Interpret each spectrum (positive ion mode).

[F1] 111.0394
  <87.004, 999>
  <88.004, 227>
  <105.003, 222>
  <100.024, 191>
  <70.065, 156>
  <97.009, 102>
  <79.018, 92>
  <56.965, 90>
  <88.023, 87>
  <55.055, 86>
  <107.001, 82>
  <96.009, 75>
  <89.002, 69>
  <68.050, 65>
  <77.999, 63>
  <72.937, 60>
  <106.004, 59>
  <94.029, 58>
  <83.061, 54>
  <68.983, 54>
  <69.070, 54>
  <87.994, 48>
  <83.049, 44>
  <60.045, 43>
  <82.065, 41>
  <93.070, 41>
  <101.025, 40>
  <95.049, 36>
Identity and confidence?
Formula: undetermined. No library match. Elutes at 218 s.

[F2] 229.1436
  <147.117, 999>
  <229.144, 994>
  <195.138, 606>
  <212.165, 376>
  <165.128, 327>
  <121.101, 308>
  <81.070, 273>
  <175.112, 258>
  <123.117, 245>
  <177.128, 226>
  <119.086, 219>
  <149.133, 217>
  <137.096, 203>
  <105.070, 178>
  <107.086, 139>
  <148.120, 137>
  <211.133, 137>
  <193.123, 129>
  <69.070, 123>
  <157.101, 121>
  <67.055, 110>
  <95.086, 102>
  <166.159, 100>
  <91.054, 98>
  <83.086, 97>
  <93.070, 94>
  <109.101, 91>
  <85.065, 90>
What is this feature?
A weak lead: FA 12:2;O2, C12H20O4, [M+H]+. Elutes at 218 s.
Assigned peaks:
  67.055 = C5H7+
  69.070 = C5H9+
  81.070 = C6H9+
  83.086 = C6H11+
  85.065 = C5H9O+
  91.054 = C7H7+
  93.070 = C7H9+
  95.086 = C7H11+
  105.070 = C8H9+
  107.086 = C8H11+
  109.101 = C8H13+
  119.086 = C9H11+
  121.101 = C9H13+
  123.117 = C9H15+
  137.096 = C9H13O+ (C3H8O3 lost)
  147.117 = C11H15+ (CH6O4 lost)
  149.133 = C11H17+ (CH4O4 lost)
  157.101 = C12H13+ (H8O4 lost)
  165.128 = C11H17O+ (CH2O2 + H2O lost)
  175.112 = C12H15O+ (3 H2O lost)
  193.123 = C12H17O2+ (2 H2O lost)
  211.133 = C12H19O3+ (H2O lost)
  229.144 = precursor

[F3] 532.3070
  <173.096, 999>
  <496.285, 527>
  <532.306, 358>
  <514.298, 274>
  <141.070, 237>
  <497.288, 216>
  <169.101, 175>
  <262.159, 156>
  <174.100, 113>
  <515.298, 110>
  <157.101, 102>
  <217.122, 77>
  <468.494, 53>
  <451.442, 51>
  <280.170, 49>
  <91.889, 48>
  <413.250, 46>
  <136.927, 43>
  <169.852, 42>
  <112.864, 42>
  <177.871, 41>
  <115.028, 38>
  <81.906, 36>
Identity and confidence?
Neutral losses: H2O to 514.298, 2 H2O to 496.285. Small ions: 169.101 C13H13+, 157.101 C12H13+, 141.070 C11H9+. Formula: undetermined. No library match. Elutes at 218 s.

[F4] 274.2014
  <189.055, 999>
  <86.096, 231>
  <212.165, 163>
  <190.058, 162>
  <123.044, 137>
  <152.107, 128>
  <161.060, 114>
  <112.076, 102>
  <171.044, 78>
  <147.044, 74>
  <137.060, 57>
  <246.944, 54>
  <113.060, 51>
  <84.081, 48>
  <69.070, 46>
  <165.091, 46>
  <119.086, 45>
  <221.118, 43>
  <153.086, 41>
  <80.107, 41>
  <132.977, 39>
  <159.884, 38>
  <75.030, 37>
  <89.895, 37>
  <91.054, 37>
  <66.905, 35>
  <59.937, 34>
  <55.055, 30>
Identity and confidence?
Best ion formula, uncertain: C14H28NO4+. A better scan would help confirm this. Elutes at 218 s.

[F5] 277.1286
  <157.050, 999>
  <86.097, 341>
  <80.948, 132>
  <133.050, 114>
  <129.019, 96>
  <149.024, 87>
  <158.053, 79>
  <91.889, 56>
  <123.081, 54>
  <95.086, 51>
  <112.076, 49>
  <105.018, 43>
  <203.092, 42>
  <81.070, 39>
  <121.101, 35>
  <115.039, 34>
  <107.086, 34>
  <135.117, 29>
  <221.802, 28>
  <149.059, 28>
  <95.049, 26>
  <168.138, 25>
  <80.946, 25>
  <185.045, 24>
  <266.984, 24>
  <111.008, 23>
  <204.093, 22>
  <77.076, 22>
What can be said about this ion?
Small ions: 157.050 C7H9O4+, 133.050 C5H9O4+, 129.019 C5H5O4+, 123.081 C8H11O+, 95.086 C7H11+, 86.097 C5H12N+. Formula: undetermined. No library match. Elutes at 219 s.

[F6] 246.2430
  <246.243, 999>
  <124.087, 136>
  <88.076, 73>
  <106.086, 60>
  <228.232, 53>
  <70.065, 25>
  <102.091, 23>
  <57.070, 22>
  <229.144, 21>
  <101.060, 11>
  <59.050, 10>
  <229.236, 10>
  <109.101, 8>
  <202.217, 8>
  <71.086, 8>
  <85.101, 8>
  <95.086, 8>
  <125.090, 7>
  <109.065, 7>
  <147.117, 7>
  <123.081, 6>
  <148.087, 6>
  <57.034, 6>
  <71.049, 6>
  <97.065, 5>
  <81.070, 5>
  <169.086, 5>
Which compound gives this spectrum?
Ion formula C14H32NO2+; adduct and structure open. Class: Fatty Acyls. Elutes at 221 s.
Assigned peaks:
  57.034 = C3H5O+
  57.070 = C4H9+
  59.050 = C3H7O+
  71.049 = C4H7O+
  71.086 = C5H11+
  85.101 = C6H13+
  95.086 = C7H11+
  97.065 = C6H9O+
  101.060 = C5H9O2+
  109.101 = C8H13+
  202.217 = C12H28NO+ (C2H4O lost)
  228.232 = C14H30NO+ (H2O lost)
  246.243 = precursor

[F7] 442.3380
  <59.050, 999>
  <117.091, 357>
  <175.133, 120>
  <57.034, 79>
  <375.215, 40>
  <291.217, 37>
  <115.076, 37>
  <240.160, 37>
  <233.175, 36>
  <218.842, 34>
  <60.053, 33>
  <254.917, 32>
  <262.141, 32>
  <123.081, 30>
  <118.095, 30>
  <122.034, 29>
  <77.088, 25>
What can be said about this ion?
Likely PPG (7), CC(O)COC(C)COC(C)COC(C)COC(C)COC(C)COC(C)CO (C21H44O8, [M+NH4]+). Class: Organooxygen compounds. Elutes at 222 s.
Chance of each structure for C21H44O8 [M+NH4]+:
  PPG (7), CC(O)COC(C)COC(C)COC(C)COC(C)COC(C)COC(C)CO, p=84%
  CC(O)COCC(C)OCC(C)OCC(C)OCC(C)OCC(C)OCC(C)O, p=3%
  not listed, p=13%
Assigned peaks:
  57.034 = C3H5O+
  59.050 = C3H7O+
  117.091 = C6H13O2+
  175.133 = C9H19O3+

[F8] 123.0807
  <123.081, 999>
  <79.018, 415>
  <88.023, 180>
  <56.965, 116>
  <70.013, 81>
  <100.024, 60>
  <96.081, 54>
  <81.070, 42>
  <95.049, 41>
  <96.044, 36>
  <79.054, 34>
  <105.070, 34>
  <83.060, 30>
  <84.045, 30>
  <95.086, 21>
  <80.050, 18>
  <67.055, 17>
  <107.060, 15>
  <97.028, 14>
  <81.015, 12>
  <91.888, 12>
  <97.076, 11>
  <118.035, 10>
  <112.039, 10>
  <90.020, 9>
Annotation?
Ion C8H11O+, likely [M+H]+ of C8H10O; structure open. Elutes at 223 s.

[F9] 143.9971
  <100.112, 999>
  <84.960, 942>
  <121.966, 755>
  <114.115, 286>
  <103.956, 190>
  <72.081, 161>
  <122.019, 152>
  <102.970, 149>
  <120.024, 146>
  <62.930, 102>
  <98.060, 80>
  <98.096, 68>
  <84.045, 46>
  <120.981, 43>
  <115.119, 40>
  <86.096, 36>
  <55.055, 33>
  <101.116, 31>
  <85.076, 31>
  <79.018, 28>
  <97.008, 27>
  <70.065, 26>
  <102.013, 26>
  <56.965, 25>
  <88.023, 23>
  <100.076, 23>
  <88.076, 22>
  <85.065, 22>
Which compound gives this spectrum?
Formula: undetermined. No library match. Elutes at 224 s.

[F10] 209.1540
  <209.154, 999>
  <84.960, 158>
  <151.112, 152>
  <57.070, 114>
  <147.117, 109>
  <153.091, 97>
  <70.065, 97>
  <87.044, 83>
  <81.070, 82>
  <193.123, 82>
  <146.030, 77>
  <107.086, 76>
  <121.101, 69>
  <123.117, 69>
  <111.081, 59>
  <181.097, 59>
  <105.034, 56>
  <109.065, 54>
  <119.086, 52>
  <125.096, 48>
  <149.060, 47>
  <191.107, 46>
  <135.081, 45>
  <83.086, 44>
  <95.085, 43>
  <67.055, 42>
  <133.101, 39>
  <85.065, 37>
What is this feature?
Neutral losses: C4H8 to 153.091. Small ions: 153.091 C9H13O2+, 151.112 C10H15O+, 147.117 C11H15+, 135.081 C9H11O+, 133.101 C10H13+, 125.096 C8H13O+, 123.117 C9H15+, 121.101 C9H13+, 119.086 C9H11+, 111.081 C7H11O+, 109.065 C7H9O+, 107.086 C8H11+, 95.085 C7H11+, 87.044 C4H7O2+, 85.065 C5H9O+, 83.086 C6H11+, 81.070 C6H9+, 67.055 C5H7+, 57.070 C4H9+. Formula: undetermined. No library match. Elutes at 224 s.

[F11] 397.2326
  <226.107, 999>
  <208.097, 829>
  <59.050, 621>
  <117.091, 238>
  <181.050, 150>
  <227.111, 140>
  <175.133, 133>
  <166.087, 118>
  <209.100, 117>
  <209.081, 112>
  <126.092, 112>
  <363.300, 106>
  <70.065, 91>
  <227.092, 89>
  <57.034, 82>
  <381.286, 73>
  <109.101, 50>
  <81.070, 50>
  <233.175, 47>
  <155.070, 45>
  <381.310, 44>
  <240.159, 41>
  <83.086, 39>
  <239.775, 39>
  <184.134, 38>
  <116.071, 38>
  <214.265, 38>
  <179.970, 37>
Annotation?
Small ions: 166.087 C9H12NO2+, 126.092 C7H12NO+, 117.091 C6H13O2+, 70.065 C4H8N+, 59.050 C3H7O+, 57.034 C3H5O+. Ranked ion formulas (unconfirmed): C20H33N2O6+ (84% of fragment height). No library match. Elutes at 231 s.

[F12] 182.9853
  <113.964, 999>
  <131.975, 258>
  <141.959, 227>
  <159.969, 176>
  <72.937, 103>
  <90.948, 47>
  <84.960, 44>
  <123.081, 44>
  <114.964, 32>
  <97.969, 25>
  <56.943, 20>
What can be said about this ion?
Reads as inorganic or metal-containing ion. Elutes at 231 s.

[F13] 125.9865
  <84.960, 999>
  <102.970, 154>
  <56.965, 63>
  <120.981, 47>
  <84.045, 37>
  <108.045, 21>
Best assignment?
Probably not a sample metabolite as such: calcium adduct ion, CaC3H4NO2+. Elutes at 233 s.

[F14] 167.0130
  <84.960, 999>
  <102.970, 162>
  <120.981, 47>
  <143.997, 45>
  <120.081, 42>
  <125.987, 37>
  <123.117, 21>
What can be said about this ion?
Reads as inorganic or metal-containing ion. Elutes at 234 s.

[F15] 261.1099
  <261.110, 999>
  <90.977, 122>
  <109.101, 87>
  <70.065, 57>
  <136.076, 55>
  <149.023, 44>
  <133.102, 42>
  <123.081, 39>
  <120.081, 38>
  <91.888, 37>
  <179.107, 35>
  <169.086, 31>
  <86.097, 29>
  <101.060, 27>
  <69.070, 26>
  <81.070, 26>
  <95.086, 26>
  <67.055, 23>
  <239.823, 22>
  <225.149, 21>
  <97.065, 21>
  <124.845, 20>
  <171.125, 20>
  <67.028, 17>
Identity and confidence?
Small ions: 171.125 C7H15N4O+, 169.086 C9H13O3+, 136.076 C8H10NO+, 133.102 C10H13+, 123.081 C8H11O+, 120.081 C8H10N+, 109.101 C8H13+, 101.060 C5H9O2+, 97.065 C6H9O+, 95.086 C7H11+, 86.097 C5H12N+, 81.070 C6H9+, 70.065 C4H8N+, 69.070 C5H9+, 67.055 C5H7+. Formula: undetermined. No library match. Elutes at 235 s.

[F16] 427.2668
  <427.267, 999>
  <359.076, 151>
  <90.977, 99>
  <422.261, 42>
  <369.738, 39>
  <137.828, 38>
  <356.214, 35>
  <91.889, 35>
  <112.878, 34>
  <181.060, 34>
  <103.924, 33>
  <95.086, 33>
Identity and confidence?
Best ion formula, uncertain: C21H40NaO7+. This ion alone may not settle the call. Elutes at 235 s.

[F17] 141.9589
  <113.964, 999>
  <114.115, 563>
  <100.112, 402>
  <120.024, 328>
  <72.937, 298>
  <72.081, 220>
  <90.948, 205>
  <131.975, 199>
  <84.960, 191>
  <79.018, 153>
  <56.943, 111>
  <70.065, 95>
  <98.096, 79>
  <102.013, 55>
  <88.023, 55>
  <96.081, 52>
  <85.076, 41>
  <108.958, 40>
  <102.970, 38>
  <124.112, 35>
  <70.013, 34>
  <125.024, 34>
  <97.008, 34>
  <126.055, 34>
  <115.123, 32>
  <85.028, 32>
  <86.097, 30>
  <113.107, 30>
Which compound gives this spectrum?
Probably not a sample metabolite as such: iron adduct ion, FeC3H4NO2+. A better scan would help confirm this. Elutes at 236 s.

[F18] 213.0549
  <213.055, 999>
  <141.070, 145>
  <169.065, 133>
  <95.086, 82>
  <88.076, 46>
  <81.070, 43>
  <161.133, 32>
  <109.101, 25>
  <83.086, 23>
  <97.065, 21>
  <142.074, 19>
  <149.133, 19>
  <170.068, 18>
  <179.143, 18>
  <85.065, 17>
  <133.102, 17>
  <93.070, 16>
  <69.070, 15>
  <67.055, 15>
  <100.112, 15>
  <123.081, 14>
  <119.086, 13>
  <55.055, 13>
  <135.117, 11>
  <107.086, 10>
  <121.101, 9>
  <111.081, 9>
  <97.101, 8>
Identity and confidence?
[M+H]+ of C13H8O3; probably urolithin B, O=c1oc2cc(O)ccc2c2ccccc12 or a near isomer. Elutes at 236 s.

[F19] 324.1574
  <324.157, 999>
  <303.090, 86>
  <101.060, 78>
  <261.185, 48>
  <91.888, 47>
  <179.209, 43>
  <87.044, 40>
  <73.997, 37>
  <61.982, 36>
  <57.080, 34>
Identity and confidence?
Best ion formula, uncertain: C18H23NNaO3+. This ion alone may not settle the call. Elutes at 237 s.
